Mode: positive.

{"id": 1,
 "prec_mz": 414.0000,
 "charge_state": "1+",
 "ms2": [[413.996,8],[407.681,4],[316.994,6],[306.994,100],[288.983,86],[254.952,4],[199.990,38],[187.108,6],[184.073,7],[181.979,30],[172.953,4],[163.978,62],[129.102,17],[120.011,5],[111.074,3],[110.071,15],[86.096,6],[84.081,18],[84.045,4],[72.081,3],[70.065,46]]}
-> Fragments with one fitting formula: 110.071 C5H8N3+, 86.096 C5H12N+, 84.081 C5H10N+, 70.065 C4H8N+. Possible markers: 84.081 (lysine or pipecolate immonium), 70.065 (proline immonium). No formula scored well. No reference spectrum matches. tR 23 s.

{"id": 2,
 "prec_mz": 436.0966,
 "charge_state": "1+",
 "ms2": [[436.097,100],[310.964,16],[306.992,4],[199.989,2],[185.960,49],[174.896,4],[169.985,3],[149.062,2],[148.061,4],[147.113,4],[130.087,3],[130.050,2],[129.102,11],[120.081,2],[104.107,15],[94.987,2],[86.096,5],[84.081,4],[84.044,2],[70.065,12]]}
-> Fragments with one fitting formula: 147.113 C6H15N2O2+, 130.087 C6H12NO2+, 104.107 C5H14NO+, 86.096 C5H12N+, 84.081 C5H10N+, 70.065 C4H8N+. Possible markers: 104.107 (choline), 70.065 (proline immonium). No formula scored well. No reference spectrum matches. tR 20 s.

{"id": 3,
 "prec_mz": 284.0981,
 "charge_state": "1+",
 "ms2": [[222.029,5],[208.969,4],[204.017,4],[186.969,3],[186.006,4],[172.952,12],[156.077,7,"C6H10N3O2+"],[154.941,5],[153.041,22,"C5H5N4O2+"],[152.057,100,"C5H6N5O+"],[150.077,3],[136.076,4],[129.103,3],[110.071,31,"C5H8N3+"],[86.097,4],[84.081,11,"C5H10N+"],[74.060,4],[72.081,5,"C4H10N+"],[70.065,27,"C4H8N+"]]}
-> Tentatively Guanosine, Nc1nc2c(ncn2C2OC(CO)C(O)C2O)c(=O)[nH]1 (C10H13N5O5, [M+H]+). Class: Purine nucleosides. tR 23 s.
Structure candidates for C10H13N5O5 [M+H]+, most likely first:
  Guanosine, Nc1nc2c(ncn2C2OC(CO)C(O)C2O)c(=O)[nH]1 (0.64)
  not listed (0.36)

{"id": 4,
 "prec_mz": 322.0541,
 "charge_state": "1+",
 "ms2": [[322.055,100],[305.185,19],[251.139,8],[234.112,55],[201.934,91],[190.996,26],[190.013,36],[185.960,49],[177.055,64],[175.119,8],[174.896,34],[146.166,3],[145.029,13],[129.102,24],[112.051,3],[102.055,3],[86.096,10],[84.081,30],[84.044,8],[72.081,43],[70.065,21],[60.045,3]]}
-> Precursor loses C5H8O4 to 190.013. Fragments with one fitting formula: 86.096 C5H12N+, 84.081 C5H10N+, 84.044 C4H6NO+, 72.081 C4H10N+, 70.065 C4H8N+. Possible markers: 84.081 (lysine or pipecolate immonium), 70.065 (proline immonium). No formula scored well. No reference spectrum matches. tR 18 s.

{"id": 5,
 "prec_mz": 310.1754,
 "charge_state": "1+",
 "ms2": [[310.175,31,"precursor"],[231.011,4],[225.123,3],[214.127,4],[213.123,100,"C10H17N2O3+ (loss of C5H7NO)"],[213.001,36],[212.852,3],[199.990,8],[195.113,13,"C10H15N2O2+"],[185.960,37],[181.979,7],[167.118,7,"C9H15N2O+"],[136.076,10,"C8H10NO+"],[130.086,12,"C6H12NO2+"],[129.102,5,"C6H13N2O+"],[128.071,5,"C6H10NO2+"],[126.055,25,"C6H8NO2+"],[116.071,23,"C5H10NO2+"],[98.060,19,"C5H8NO+"],[86.096,4,"C5H12N+"],[84.081,20,"C5H10N+"],[84.044,3],[70.065,89,"C4H8N+"]]}
-> [M+H]+ of C15H23N3O4; probably Pro-Pro-Pro, O=C(O)C1CCCN1C(=O)C1CCCN1C(=O)C1CCCN1 or a near isomer. tR 19 s.
Structure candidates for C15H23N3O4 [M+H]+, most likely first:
  Pro-Pro-Pro, O=C(O)C1CCCN1C(=O)C1CCCN1C(=O)C1CCCN1 (0.75)
  not listed (0.25)

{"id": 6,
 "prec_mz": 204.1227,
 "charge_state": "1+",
 "ms2": [[204.123,28,"precursor"],[145.049,13,"C6H9O4+ (loss of C3H9N)"],[144.102,3],[129.138,17],[116.071,4],[112.112,19,"C7H14N+ (loss of C2H4O4)"],[88.087,3],[85.028,100,"C4H5O2+"],[70.065,4],[60.081,16,"C3H10N+"]]}
-> Tentatively Acetylcarnitine, CC(=O)OC(CC(=O)O)C[N+](C)(C)C or a related isomer (C9H18NO4, [M]+). tR 23 s.
Structure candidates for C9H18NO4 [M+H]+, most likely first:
  Acetylcarnitine, CC(=O)OC(CC(=O)O)C[N+](C)(C)C (0.30)
  not listed (0.70)

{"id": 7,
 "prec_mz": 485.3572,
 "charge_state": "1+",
 "ms2": [[485.358,66,"precursor"],[302.195,5,"C15H28NO5+"],[202.108,7,"C9H16NO4+"],[201.934,8],[186.976,5],[184.170,76,"C11H22NO+"],[139.112,5,"C9H15O+"],[132.893,5],[129.102,8,"C6H13N2O+"],[128.107,11,"C7H14NO+"],[123.117,11,"C9H15+"],[116.070,6,"C5H10NO2+"],[110.072,11],[102.091,100,"C5H12NO+"],[86.096,8,"C5H12N+"],[84.998,5],[84.081,11,"C5H10N+"],[70.065,27,"C4H8N+"],[57.988,4]]}
-> Tentatively CC1(C)CC(OC(=O)CCC(=O)OC2CC(C)(C)N(CCO)C(C)(C)C2)CC(C)(C)N1CCO (C26H48N2O6, [M+H]+). tR 24 s.
Structure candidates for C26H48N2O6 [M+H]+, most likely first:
  CC1(C)CC(OC(=O)CCC(=O)OC2CC(C)(C)N(CCO)C(C)(C)C2)CC(C)(C)N1CCO (0.62)
  CCON1C(C)(C)CC(OC(=O)CCC(=O)OC2CC(C)(C)N(OCC)C(C)(C)C2)CC1(C)C (0.05)
  not listed (0.33)

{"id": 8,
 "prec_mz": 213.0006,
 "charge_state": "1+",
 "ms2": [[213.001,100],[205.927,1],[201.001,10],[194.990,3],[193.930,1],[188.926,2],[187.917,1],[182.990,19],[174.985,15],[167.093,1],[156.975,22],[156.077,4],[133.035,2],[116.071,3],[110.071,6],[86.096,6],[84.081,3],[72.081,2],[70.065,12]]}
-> Precursor loses H2O to 194.990, CH2O to 182.990. No formula scored well. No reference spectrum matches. tR 19 s.

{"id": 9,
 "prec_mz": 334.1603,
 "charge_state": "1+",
 "ms2": [[261.038,5],[254.951,3],[247.129,14,"C10H19N2O5+ (loss of C3H5NO2)"],[216.977,3],[212.092,4,"C10H14NO4+"],[203.066,70,"C7H11N2O5+"],[201.124,14,"C9H17N2O3+"],[187.107,4],[175.071,63,"C6H11N2O4+"],[173.080,3],[157.061,100,"C6H9N2O3+"],[141.103,3],[137.060,13,"C8H9O2+"],[132.102,56,"C6H14NO2+"],[131.081,33,"C5H11N2O2+"],[130.059,3],[130.049,10,"C5H8NO3+"],[129.102,21,"C6H13N2O+"],[115.050,49,"C4H7N2O2+"],[102.055,3],[98.984,19],[88.039,10,"C3H6NO2+"],[87.099,4],[87.055,10,"C3H7N2O+"],[86.096,92,"C5H12N+"],[85.028,17,"C4H5O2+"],[84.081,29,"C5H10N+"],[84.045,13,"C4H6NO+"],[72.081,12,"C4H10N+"],[70.065,13,"C4H8N+"],[70.029,3],[60.081,4],[60.045,40,"C2H6NO+"]]}
-> Tentatively Ser-Asp-Leu, CC(C)CC(NC(=O)C(CC(=O)O)NC(=O)C(N)CO)C(=O)O or a related isomer (C13H23N3O7, [M+H]+). tR 25 s.
Structure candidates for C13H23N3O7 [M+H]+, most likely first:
  Ser-Asp-Leu, CC(C)CC(NC(=O)C(CC(=O)O)NC(=O)C(N)CO)C(=O)O (0.23)
  Ser-Asp-Ile, CCC(C)C(NC(=O)C(CC(=O)O)NC(=O)C(N)CO)C(=O)O (0.08)
  not listed (0.69)

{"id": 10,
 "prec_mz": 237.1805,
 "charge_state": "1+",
 "ms2": [[220.133,7],[210.028,12],[195.003,63],[184.013,10],[176.992,6],[132.987,6],[120.102,100,"C5H14NO2+"],[110.071,5],[107.049,5,"C7H7O+"],[102.091,8,"C5H12NO+"],[84.081,7,"C5H10N+"],[70.065,6,"C4H8N+"]]}
-> Tentative composition C10H25N2O4+. This ion alone may not settle the call. tR 17 s.

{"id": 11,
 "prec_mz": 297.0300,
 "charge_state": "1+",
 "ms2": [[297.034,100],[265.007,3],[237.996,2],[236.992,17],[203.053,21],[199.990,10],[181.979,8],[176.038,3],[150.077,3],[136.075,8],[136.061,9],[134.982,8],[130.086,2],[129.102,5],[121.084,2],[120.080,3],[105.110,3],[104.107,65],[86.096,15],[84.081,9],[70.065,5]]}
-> Fragments with one fitting formula: 86.096 C5H12N+, 84.081 C5H10N+, 70.065 C4H8N+. Possible markers: 86.096 (leucine or isoleucine immonium). No formula scored well. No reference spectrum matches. tR 23 s.

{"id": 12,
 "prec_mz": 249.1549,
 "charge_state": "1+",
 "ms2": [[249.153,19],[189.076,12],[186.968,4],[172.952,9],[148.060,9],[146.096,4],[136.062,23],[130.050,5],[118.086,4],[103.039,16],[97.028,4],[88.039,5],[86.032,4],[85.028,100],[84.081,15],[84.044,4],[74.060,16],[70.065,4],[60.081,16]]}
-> Fragments with one fitting formula: 84.081 C5H10N+, 74.060 C3H8NO+, 60.081 C3H10N+. Candidate ion formulas, none certain: C9H21N4O4+ 0.30. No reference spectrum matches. tR 24 s.

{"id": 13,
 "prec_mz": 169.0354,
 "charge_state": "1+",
 "ms2": [[169.036,100,"precursor"],[152.071,2],[152.009,9],[146.961,1],[144.040,1],[141.041,35,"C4H5N4O2+ (loss of CO)"],[138.055,1],[128.951,2],[126.030,15,"C4H4N3O2+ (loss of HNCO)"],[124.087,1],[122.087,4],[121.084,2],[120.081,6],[100.076,2],[98.035,4,"C3H4N3O+ (loss of C2HNO2)"],[70.065,2],[70.040,2],[55.029,1]]}
-> Likely Uric acid, O=c1[nH]c(=O)c2[nH]c(O)nc2[nH]1 (C5H4N4O3, [M+H]+). Class: Imidazopyrimidines. tR 24 s.
Structure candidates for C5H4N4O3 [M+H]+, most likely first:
  Uric acid, O=c1[nH]c(=O)c2[nH]c(O)nc2[nH]1 (0.74)
  2,4-dihydro-1H-pyrazolo[4,3-d]pyrimidine-3,5,7-trione, O=c1[nH]c(=O)c2[nH][nH]c(=O)c2[nH]1 (0.09)
  5-amino-3,6-dihydro-[1,3]oxazolo[4,5-d]pyrimidine-2,7-dione, Nc1nc2[nH]c(=O)oc2c(=O)[nH]1 (0.04)
  not listed (0.13)

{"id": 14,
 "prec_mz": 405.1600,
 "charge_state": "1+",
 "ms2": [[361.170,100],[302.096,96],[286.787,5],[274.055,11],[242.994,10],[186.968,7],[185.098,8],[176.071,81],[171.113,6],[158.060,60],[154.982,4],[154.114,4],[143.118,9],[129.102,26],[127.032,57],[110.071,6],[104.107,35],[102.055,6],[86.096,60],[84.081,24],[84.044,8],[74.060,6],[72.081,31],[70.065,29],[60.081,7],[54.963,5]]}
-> Precursor loses CO2 to 361.170. Fragments with one fitting formula: 171.113 C8H15N2O2+, 143.118 C7H15N2O+, 129.102 C6H13N2O+, 110.071 C5H8N3+, 104.107 C5H14NO+, 102.055 C4H8NO2+, 86.096 C5H12N+, 84.081 C5H10N+, 84.044 C4H6NO+, 74.060 C3H8NO+, 72.081 C4H10N+, 70.065 C4H8N+, 60.081 C3H10N+. Possible markers: 104.107 (choline), 86.096 (leucine or isoleucine immonium), 84.081 (lysine or pipecolate immonium). No formula scored well. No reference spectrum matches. tR 23 s.

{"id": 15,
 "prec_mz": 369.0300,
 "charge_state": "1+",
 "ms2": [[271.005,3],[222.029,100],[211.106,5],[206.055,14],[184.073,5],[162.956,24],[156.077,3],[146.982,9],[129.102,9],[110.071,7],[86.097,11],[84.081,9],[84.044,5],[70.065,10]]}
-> Fragments with one fitting formula: 110.071 C5H8N3+, 86.097 C5H12N+, 84.081 C5H10N+, 84.044 C4H6NO+, 70.065 C4H8N+. No formula scored well. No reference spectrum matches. tR 19 s.

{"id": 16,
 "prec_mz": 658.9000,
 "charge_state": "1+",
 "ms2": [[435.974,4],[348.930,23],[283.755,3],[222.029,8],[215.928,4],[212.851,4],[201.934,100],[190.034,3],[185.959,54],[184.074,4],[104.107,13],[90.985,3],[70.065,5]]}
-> Reads as inorganic or metal-containing ion. tR 18 s.

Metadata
Sample origin: Mus musculus
MS platform: Q Exactive
Sample: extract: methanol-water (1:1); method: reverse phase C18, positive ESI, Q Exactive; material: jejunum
Study: ABX 3D Mouse Plates 1-16
Keywords: 3DMouse
